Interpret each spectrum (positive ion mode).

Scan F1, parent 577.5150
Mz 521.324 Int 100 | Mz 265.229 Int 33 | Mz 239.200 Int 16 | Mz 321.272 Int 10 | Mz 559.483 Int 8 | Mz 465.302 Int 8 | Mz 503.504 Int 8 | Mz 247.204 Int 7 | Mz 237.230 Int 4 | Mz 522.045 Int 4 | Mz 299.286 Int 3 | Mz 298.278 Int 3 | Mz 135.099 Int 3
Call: The ion is C37H69O4+. A better scan would help confirm this. Eluted at 2060 s.

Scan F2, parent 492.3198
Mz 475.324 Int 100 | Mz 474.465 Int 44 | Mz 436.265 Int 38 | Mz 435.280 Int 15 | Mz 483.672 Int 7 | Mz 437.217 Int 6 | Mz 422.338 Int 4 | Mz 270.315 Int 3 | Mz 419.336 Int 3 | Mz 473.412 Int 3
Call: Tentative composition C28H47NO4P+. Another ion of the same compound would help confirm this. Eluted at 2062 s.

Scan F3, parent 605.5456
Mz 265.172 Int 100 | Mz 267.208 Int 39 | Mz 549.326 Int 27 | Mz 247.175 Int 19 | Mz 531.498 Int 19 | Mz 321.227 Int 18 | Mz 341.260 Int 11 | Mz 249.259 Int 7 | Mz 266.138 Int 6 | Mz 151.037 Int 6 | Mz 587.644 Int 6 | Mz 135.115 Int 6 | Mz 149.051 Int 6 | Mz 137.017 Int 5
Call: Tentative composition C39H73O4+. A better scan would help confirm this. Eluted at 2067 s.

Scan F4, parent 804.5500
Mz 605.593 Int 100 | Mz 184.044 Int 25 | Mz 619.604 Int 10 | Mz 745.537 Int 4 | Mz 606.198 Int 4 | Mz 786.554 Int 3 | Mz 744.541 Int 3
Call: Tentative composition C46H79NO8P+. Eluted at 2068 s.

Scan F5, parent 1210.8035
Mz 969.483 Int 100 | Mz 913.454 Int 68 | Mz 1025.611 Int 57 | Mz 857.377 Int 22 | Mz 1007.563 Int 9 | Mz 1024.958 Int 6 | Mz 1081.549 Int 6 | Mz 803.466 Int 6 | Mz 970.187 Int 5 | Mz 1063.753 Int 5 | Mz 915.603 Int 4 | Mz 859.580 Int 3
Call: Tentative composition C61H109N11NaO12+. Much of the strong signal is not assigned to this ion. Eluted at 2071 s.

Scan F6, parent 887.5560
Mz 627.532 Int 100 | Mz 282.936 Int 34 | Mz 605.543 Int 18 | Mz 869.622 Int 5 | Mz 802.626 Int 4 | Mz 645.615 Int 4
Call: C45H85NaO13P+; most likely C45H85O13P as [M+Na]+. No structure assigned. Class: Glycerophospholipids. A better scan would help confirm this. Eluted at 2073 s.

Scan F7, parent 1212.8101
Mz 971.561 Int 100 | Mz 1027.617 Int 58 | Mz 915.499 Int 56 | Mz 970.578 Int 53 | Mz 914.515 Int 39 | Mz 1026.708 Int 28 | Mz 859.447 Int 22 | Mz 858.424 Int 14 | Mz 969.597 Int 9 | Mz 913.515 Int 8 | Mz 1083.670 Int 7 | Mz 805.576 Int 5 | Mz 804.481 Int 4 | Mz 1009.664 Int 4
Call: Tentative composition C61H109N11NaO12+. What was isolated is the M+2 isotope of that ion. Eluted at 2079 s.

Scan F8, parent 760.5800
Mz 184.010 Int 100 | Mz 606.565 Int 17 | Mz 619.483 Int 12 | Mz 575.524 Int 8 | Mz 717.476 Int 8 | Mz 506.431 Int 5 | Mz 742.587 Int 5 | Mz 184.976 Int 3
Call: Tentative composition C42H83NO8P+. A better scan would help confirm this. Eluted at 2090 s.

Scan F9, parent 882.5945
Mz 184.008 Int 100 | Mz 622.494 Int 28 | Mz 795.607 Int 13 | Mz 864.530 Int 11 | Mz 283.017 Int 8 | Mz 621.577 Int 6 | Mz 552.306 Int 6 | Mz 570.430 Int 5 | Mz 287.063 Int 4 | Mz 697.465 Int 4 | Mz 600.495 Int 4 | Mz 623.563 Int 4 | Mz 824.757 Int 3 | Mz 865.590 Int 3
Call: Assigned ions: 622.494 C44H64NO+, 621.577 C40H77O4+, 552.306 C29H47NO7P+. Tentative composition C52H85NO8P+. Eluted at 2097 s.

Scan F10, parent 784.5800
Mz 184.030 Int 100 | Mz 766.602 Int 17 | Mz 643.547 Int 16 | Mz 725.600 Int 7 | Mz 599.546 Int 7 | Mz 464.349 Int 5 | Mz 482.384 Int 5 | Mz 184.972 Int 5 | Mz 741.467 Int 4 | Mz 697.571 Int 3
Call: Tentative composition C44H83NO8P+. A better scan would help confirm this. Eluted at 2099 s.

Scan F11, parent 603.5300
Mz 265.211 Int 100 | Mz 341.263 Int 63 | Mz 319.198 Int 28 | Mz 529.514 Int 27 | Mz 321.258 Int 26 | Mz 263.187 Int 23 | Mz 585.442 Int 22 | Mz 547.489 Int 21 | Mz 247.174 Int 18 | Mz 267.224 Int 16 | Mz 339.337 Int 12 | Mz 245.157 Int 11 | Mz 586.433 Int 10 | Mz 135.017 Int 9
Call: Tentative composition C39H71O4+. A better scan would help confirm this. Eluted at 2100 s.

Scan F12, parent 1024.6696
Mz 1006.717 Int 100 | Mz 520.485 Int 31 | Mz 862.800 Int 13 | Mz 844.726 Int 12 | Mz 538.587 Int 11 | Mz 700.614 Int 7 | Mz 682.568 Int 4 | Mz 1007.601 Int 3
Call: Tentative composition C52H98NO18+. A better scan would help confirm this. Much of the strong signal is not assigned to this ion. Eluted at 2112 s.

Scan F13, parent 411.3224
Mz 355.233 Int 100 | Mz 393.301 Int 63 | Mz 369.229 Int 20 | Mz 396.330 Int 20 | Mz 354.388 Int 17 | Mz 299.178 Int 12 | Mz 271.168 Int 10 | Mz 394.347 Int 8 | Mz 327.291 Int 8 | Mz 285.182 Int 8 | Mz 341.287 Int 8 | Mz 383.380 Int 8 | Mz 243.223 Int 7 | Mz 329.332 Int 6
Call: Tentative composition C28H43O2+. A better scan would help confirm this. Eluted at 2118 s.

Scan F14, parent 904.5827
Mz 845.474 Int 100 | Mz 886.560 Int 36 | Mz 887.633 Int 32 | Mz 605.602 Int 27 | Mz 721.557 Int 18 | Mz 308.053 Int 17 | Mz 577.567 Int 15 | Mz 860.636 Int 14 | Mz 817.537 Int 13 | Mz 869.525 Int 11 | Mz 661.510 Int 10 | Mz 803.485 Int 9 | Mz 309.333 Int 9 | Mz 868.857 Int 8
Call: Tentative composition C47H87NO13P+. A better scan would help confirm this. Eluted at 2125 s.

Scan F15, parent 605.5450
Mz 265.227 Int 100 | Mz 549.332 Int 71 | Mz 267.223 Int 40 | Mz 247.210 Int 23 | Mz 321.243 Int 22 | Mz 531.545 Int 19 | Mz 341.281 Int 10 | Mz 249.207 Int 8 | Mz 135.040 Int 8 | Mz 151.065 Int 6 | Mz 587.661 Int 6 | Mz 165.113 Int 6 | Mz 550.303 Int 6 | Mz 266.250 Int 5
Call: Tentative composition C39H73O4+. A better scan would help confirm this. Eluted at 2134 s.

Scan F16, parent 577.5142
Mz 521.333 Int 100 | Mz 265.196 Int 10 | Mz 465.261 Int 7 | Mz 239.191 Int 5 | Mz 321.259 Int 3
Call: Tentative composition C37H69O4+. A better scan would help confirm this. Much of the strong signal is not assigned to this ion. Eluted at 2137 s.

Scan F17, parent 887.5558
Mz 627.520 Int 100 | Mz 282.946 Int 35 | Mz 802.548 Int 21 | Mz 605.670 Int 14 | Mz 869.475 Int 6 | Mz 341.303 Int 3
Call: Probably PI 38:4, C47H83O13P, as [M+H]+. Eluted at 2142 s.

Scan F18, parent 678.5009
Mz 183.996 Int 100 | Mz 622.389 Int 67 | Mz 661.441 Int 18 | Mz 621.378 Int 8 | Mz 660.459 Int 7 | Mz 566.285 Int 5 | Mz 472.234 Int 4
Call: The ion is C36H73NO8P+. A better scan would help confirm this. Eluted at 2147 s.

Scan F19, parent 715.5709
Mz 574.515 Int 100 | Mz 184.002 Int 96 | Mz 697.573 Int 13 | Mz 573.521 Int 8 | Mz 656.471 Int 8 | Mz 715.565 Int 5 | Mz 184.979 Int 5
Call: Formula candidates: C47H75N2O3+, score 0.18. Eluted at 2152 s.

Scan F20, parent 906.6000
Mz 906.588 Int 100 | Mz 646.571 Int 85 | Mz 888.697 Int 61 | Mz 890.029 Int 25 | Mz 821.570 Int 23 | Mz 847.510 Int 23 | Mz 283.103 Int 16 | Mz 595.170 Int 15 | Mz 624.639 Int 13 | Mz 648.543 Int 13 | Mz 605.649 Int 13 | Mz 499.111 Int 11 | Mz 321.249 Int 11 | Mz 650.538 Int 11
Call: Fragment formulas: 648.543 C40H75NO3P+, 646.571 C41H76NO4+, 624.639 C44H82N+. Tentative composition C47H89NO13P+. Eluted at 2165 s.

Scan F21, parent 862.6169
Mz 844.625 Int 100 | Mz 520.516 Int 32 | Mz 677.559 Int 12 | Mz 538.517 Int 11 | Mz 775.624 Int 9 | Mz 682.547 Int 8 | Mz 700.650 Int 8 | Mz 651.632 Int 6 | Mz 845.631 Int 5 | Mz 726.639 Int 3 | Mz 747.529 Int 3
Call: Tentative composition C46H88NO13+. A better scan would help confirm this. Much of the strong signal is not assigned to this ion. Eluted at 2177 s.

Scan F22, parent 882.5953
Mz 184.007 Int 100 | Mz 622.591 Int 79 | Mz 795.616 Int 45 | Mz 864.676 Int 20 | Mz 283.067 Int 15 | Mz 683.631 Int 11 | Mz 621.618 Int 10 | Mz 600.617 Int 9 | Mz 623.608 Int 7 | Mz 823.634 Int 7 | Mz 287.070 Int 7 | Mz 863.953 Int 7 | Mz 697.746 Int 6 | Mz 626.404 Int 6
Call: Tentative composition C52H85NO8P+. A better scan would help confirm this. Eluted at 2180 s.

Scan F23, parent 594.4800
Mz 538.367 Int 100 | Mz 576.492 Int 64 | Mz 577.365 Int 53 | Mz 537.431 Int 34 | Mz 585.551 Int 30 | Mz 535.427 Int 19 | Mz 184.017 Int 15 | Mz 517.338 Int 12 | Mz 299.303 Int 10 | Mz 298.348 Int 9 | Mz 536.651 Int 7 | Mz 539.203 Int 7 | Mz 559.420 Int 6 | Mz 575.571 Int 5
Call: The ion is C32H69NO6P+. A better scan would help confirm this. Much of the strong signal is not assigned to this ion. Eluted at 2185 s.

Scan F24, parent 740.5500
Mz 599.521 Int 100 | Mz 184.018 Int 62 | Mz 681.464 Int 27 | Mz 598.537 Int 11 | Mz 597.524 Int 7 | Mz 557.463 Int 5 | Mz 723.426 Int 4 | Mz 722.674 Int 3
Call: Tentative composition C42H79NO7P+. A better scan would help confirm this. Eluted at 2187 s.

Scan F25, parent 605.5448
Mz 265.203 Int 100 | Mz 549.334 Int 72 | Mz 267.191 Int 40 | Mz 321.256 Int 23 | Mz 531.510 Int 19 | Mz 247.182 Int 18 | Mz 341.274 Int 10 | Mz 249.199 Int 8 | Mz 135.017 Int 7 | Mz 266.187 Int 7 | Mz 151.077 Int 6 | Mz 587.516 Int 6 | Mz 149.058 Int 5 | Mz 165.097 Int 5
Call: The ion is C39H73O4+. A better scan would help confirm this. Eluted at 2194 s.

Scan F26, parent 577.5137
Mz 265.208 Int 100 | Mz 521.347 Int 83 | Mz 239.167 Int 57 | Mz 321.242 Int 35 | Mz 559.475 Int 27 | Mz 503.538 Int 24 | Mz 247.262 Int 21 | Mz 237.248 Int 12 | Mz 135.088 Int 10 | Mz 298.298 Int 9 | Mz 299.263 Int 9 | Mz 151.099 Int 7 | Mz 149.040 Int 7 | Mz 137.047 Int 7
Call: Tentative composition C37H69O4+. A better scan would help confirm this. Eluted at 2196 s.

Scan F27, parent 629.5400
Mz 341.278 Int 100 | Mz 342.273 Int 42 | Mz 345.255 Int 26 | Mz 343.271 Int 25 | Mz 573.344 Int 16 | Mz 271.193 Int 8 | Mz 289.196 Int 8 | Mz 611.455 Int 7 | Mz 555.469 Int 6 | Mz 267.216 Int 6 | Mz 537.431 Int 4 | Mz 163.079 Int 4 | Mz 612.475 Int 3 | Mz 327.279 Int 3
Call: Formula candidates: C36H73N2O6+, score 0.13. Eluted at 2197 s.

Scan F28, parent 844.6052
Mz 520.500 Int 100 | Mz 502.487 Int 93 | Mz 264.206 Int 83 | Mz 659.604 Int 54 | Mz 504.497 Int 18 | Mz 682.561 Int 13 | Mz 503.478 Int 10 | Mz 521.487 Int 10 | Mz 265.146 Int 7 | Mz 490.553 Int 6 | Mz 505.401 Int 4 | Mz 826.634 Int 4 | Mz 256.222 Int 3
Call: Assigned ions: 521.487 C34H65O3+, 503.478 C34H63O2+. Tentative composition C46H86NO12+. Eluted at 2200 s.

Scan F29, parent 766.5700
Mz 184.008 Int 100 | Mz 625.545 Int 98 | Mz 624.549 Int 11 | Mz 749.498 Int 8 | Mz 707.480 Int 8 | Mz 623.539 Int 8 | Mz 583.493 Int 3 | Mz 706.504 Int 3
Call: Tentative composition C44H81NO7P+. Eluted at 2228 s.

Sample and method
Organism or sample type: Homo sapiens
Mass spectrometer: LTQ Orbitrap Velos
Preparation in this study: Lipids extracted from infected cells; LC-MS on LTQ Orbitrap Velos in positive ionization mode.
Study design: Lipidomics of human 2B4 cells mock-infected or infected with icSARS-CoV or the icSARS-CoV delta ORF6 mutant at MOI 5. Cells were harvested over a time course from 0 to 72 h post-infection, with replicates per group.
Dose: MOI 5
Time: 12 h post-infection
Strain: 2B4
Treatment: mock infection
Material: cells
Method: lipidomics, positive ionization, LTQ Orbitrap Velos
Title: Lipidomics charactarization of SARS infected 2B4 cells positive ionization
